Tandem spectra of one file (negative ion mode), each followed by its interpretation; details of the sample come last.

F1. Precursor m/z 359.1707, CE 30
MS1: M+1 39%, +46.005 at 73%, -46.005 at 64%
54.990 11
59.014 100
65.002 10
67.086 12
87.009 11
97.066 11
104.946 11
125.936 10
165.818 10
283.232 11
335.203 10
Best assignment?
Composition C17H27O8-; not identified further. This scan alone may not settle the call. (p = 0.96). RT 5.0 min.

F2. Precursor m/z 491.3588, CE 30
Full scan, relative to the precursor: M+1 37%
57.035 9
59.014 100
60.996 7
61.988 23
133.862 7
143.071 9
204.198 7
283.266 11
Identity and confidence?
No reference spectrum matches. Formula: undetermined. RT 5.0 min.

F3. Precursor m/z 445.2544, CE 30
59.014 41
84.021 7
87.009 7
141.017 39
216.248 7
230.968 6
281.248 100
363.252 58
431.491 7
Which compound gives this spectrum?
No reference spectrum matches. Formula: undetermined. The spectrum may be mixed. RT 5.0 min.

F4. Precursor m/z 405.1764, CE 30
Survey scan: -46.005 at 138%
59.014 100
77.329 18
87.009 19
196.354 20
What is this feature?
Composition C18H29O10-; not identified further. (p = 0.97). RT 5.0 min.

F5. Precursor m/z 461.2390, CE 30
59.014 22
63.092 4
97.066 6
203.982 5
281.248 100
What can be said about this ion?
Best ion formula, uncertain: C22H37O10-. Another ion of the same compound would help confirm this. (p = 0.80) The spectrum may be mixed. RT 5.0 min.

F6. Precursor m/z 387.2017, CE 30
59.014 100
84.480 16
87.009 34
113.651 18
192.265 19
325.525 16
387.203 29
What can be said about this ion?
Composition C19H31O8-; not identified further. (p = 0.99) The spectrum may be mixed. RT 5.0 min.

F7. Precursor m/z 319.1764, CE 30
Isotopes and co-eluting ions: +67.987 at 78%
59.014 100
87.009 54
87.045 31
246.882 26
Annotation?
Best ion formula, uncertain: C15H27O7-. (p = 0.64). RT 5.0 min.

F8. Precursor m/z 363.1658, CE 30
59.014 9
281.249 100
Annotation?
Best ion formula, uncertain: C16H27O9-. This scan alone may not settle the call. Much of the strong signal is not assigned to this ion. The spectrum may be mixed. RT 5.0 min.

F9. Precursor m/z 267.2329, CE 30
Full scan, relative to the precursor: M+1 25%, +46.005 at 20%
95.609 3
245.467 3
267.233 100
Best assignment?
Composition C17H31O2-; not identified further. This scan alone may not settle the call. RT 5.0 min.

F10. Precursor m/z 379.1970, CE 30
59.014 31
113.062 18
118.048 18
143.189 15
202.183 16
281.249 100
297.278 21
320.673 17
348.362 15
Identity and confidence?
Best ion formula, uncertain: C17H31O9-. This scan alone may not settle the call. Much of the strong signal is not assigned to this ion. The spectrum may be mixed. RT 5.0 min.

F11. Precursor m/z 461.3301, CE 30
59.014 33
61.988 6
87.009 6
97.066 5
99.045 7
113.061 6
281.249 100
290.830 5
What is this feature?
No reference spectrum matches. Candidate ion formulas, none certain: C25H49O5S- (84% of fragment height); C27H46N2O2P- (76% of fragment height). If right, neutral C25H50O5S, [M-H]-. The spectrum may be mixed. RT 5.0 min.

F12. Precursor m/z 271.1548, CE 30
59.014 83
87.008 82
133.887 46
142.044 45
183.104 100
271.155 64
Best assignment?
Best ion formula, uncertain: C14H23O5-. The spectrum may be mixed. RT 5.0 min.

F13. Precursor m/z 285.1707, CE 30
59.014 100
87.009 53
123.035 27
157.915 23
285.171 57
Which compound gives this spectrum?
Best ion formula, uncertain: C15H25O5-. (p = 0.82) The spectrum may be mixed. RT 5.0 min.

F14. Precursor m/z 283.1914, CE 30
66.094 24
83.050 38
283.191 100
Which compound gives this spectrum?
Composition C16H27O4-; not identified further. This scan alone may not settle the call. (p = 0.92) The spectrum may be mixed. RT 5.0 min.
Candidates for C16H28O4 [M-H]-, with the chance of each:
  Koninginin A, CCCCCCC1OC23OC1CCC2C(O)CCC3O (22%)
  something else (78%)

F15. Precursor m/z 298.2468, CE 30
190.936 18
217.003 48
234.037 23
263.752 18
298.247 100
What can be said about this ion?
Best ion formula, uncertain: C18H33O3-. The selected precursor is its M+1 isotope peak. RT 5.0 min.

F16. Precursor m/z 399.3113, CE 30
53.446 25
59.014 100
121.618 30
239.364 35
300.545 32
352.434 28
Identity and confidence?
Best ion formula, uncertain: C23H43O5-. This scan alone may not settle the call. Much of the strong signal is not assigned to this ion. The spectrum may be mixed. RT 5.0 min.

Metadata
Source: Caenorhabditis elegans
Mass spectrometer: Thermo Orbitrap ID-X Tribrid
This injection: medium: NGM plates with OP50, 51 mM NaCl; method: negative mode lipidomics, C18; material: whole worms (day 1 adults); genotype: osm-8(dr170) ptr-23(dr180) double mutant; time: day 1 adult; sample source: C.Elegans tissue
Project: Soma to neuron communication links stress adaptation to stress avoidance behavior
